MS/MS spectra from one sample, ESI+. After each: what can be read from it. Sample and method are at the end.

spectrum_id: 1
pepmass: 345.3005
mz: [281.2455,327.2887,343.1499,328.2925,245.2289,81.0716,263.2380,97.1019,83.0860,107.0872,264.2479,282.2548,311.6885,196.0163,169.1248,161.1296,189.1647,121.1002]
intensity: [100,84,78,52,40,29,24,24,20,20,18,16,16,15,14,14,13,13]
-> Tentative composition C20H41O4+. Much of the strong signal is not assigned to this ion. tR 7.6 min.

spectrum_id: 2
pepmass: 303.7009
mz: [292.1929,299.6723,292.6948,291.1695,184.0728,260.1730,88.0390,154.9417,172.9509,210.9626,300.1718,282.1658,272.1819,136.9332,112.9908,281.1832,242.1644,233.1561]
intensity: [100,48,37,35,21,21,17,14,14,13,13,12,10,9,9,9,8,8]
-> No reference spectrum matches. Formula: undetermined. Low-mass fragments fit 88.0390 C3H6NO2+. tR 8.5 min.

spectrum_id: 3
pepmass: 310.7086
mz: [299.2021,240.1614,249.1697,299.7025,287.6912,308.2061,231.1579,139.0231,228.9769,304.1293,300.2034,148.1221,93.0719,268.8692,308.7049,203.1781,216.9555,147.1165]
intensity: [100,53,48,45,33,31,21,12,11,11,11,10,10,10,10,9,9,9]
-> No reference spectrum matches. Formula: undetermined. tR 8.6 min.

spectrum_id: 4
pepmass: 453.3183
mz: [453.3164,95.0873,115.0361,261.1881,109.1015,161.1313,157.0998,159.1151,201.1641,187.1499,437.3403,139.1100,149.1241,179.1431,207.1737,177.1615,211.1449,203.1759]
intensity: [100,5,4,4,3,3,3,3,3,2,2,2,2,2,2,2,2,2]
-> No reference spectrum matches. Formula: undetermined. Low-mass fragments fit 109.1015 C8H13+. tR 8.0 min.

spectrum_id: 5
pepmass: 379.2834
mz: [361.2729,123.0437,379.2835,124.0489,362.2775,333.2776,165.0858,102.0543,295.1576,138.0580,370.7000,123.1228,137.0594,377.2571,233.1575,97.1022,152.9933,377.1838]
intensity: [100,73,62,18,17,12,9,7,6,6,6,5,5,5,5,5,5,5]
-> Ion formula C23H39O4+; adduct and structure open. A better scan would help confirm this. tR 8.5 min.
Peak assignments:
- 123.0437: C7H7O2+
- 137.0594: C8H9O2+
- 333.2776: C22H37O2+ (CH2O2 lost)
- 361.2729: C23H37O3+ (H2O lost)
- 379.2835: C23H39O4+ (precursor)

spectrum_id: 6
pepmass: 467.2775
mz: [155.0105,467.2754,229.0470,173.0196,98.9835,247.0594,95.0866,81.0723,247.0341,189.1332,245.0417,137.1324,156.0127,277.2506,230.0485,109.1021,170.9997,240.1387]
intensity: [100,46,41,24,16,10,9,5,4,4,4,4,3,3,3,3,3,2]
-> A weak lead: LPG O-16:2, C22H43O8P, [M+H]+. tR 7.6 min.
Peak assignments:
- 98.9835: H4O4P+
- 155.0105: C3H8O5P+
- 229.0470: C6H14O7P+
- 467.2754: C22H44O8P+ (precursor)

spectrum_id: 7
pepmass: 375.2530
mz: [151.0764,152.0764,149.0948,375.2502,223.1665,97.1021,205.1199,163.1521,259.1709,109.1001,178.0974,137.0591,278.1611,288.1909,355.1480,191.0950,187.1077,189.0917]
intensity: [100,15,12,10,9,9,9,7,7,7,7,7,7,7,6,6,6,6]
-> Tentative composition C23H35O4+. tR 7.9 min.

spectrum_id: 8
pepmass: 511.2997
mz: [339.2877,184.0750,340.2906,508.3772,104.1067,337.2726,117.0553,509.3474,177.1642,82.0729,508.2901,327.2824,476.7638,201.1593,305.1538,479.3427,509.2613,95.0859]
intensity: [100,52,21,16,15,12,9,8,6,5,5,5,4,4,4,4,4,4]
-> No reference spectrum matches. Formula: undetermined. Low-mass fragments fit 117.0553 C5H9O3+, 104.1067 C5H14NO+. tR 8.1 min.

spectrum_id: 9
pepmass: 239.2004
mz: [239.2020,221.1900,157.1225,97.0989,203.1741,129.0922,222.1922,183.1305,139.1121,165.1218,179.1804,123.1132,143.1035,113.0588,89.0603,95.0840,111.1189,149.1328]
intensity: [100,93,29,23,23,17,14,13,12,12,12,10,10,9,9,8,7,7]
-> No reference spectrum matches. Ranked ion formulas (unconfirmed): C15H27O2+, score 0.89. Top candidate: [M+H]+ of C15H26O2. Under C15H27O2+: assigned ions: 221.1900 C15H25O+, 157.1225 C9H17O2+, 149.1328 C11H17+, 139.1121 C9H15O+, 113.0588 C6H9O2+. Neutral losses: H2O to 221.1900, C2H4O2 to 179.1804. tR 8.2 min.

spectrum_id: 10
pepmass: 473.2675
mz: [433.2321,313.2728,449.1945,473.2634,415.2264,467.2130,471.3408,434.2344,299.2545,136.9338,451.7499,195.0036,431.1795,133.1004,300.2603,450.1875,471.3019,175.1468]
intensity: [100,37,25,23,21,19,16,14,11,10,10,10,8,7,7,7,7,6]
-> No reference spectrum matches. Formula: undetermined. Low-mass fragments fit 133.1004 C10H13+. tR 7.6 min.

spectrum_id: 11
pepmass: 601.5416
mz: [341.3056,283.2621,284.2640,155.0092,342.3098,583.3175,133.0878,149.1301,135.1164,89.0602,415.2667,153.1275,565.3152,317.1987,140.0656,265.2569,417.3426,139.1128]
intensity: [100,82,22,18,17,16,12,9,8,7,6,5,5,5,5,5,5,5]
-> Tentative composition C36H73O6+. A better scan would help confirm this. tR 8.5 min.
Peak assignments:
- 135.1164: C10H15+
- 153.1275: C10H17O+
- 283.2621: C18H35O2+
- 341.3056: C21H41O3+

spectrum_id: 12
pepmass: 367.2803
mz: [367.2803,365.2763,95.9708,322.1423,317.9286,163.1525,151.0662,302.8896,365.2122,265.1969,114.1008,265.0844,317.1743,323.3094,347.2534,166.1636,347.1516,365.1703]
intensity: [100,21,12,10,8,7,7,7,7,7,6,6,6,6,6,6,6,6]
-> Tentative composition C20H40NaO4+. Another ion of the same compound would help confirm this. tR 7.7 min.

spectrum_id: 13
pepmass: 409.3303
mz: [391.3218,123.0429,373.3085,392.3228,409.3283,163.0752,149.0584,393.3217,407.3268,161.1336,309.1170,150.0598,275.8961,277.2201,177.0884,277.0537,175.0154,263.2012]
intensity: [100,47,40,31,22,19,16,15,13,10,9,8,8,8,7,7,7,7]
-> C25H45O4+; most likely C25H44O4 as [M+H]+. No structure assigned. tR 8.1 min.
Peak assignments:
- 163.0752: C10H11O2+
- 263.2012: C17H27O2+ (C8H18O2 lost)
- 373.3085: C25H41O2+ (2 H2O lost)
- 391.3218: C25H43O3+ (H2O lost)
- 409.3283: C25H45O4+ (precursor)

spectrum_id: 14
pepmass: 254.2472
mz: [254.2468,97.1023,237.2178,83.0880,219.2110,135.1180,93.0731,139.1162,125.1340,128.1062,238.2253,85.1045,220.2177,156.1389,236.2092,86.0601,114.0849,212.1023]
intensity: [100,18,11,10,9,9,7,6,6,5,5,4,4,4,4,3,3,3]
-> Ion formula C16H32NO+; adduct and structure open. tR 8.6 min.

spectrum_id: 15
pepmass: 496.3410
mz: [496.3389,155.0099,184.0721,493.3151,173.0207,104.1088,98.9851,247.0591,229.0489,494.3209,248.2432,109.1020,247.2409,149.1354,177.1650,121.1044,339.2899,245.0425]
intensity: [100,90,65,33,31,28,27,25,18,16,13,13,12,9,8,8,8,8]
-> Ion formula C24H51NO7P+; adduct and structure open. Likely class: Glycerophospholipids. A better scan would help confirm this. tR 7.9 min.
Peak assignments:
- 98.9851: H4O4P+
- 109.1020: C8H13+
- 155.0099: C3H8O5P+
- 173.0207: C3H10O6P+
- 184.0721: C9H12O4+•
- 247.2409: C18H31+
- 339.2899: C21H39O3+ (C3H12NO4P lost)
- 496.3389: C24H51NO7P+ (precursor)

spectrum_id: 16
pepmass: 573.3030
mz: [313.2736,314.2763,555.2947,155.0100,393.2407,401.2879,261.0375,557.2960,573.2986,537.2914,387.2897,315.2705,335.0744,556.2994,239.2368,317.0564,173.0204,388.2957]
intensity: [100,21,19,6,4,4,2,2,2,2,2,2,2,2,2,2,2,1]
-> Probably LPI 16:0, C25H49O12P, as [M+H]+. tR 7.5 min.
Peak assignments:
- 155.0100: C3H8O5P+
- 313.2736: C19H37O3+
- 555.2947: C25H48O11P+ (H2O lost)
- 573.2986: C25H50O12P+ (precursor)

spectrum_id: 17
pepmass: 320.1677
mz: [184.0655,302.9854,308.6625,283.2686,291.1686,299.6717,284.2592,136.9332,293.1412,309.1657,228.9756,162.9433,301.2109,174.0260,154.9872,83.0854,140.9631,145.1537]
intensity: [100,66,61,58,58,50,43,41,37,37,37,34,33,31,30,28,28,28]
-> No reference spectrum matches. Formula: undetermined. Low-mass fragments fit 83.0854 C6H11+. tR 8.5 min.

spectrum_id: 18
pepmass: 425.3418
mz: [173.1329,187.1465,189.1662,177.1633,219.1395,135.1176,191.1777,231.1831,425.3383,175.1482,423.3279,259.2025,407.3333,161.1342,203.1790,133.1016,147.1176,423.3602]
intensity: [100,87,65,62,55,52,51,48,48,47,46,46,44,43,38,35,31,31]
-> Tentative composition C29H45O2+. tR 8.7 min.

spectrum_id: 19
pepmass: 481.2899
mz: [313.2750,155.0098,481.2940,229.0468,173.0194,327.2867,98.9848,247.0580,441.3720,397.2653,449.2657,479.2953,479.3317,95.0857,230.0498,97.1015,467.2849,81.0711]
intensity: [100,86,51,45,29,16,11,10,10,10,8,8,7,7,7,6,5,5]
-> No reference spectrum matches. Formula: undetermined. Low-mass fragments fit 97.1015 C7H13+, 95.0857 C7H11+. tR 8.1 min.

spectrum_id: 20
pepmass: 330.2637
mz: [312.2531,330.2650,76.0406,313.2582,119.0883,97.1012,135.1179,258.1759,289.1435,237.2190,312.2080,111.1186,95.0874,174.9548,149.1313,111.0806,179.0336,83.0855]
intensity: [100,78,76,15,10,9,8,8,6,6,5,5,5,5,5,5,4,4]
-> Ion formula C18H36NO4+; adduct and structure open. A better scan would help confirm this. tR 7.9 min.
Peak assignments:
- 83.0855: C6H11+
- 97.1012: C7H13+
- 111.0806: C7H11O+
- 312.2531: C18H34NO3+ (H2O lost)
- 330.2650: C18H36NO4+ (precursor)

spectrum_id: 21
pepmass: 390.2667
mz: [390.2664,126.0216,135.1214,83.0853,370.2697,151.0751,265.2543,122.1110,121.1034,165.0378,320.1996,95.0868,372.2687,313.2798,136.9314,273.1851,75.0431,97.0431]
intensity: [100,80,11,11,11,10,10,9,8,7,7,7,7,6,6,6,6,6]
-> A weak lead: FA 18:1 amide of taurine, C20H39NO4S, [M+H]+. tR 8.4 min.
Peak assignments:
- 75.0431: C3H7O2+
- 83.0853: C6H11+
- 126.0216: C2H8NO3S+
- 151.0751: C9H11O2+
- 390.2664: C20H40NO4S+ (precursor)

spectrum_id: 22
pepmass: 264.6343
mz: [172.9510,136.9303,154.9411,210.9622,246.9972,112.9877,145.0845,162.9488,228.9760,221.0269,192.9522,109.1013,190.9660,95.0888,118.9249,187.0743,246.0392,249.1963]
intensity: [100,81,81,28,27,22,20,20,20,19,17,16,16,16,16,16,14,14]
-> Reads as inorganic or metal-containing ion. tR 7.5 min.

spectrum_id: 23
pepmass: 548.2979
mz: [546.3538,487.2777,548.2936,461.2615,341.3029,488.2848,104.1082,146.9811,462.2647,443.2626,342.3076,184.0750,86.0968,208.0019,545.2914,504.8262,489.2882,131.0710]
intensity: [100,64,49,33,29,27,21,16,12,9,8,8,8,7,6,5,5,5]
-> Ion formula C24H48NNaO9P+; adduct and structure open. tR 8.5 min.

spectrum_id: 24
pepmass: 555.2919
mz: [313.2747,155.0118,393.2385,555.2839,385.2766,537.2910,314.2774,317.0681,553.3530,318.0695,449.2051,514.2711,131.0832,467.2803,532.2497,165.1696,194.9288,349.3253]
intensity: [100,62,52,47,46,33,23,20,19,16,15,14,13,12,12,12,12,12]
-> Tentative composition C30H44NaO8+. tR 7.5 min.

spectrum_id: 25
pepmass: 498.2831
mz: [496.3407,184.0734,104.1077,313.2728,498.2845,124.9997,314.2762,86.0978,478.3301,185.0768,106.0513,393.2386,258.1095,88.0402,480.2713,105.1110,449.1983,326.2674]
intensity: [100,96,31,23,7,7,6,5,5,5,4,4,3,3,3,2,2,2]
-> Ion formula C22H45NO9P+; adduct and structure open. tR 7.5 min.
Peak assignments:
- 104.1077: C5H14NO+
- 124.9997: C2H6O4P+
- 184.0734: C5H15NO4P+
- 313.2728: C19H37O3+ (C3H8NO6P lost)
- 498.2845: C22H45NO9P+ (precursor)

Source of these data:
Sample origin: Mus musculus
Instrument: maXis
Preparation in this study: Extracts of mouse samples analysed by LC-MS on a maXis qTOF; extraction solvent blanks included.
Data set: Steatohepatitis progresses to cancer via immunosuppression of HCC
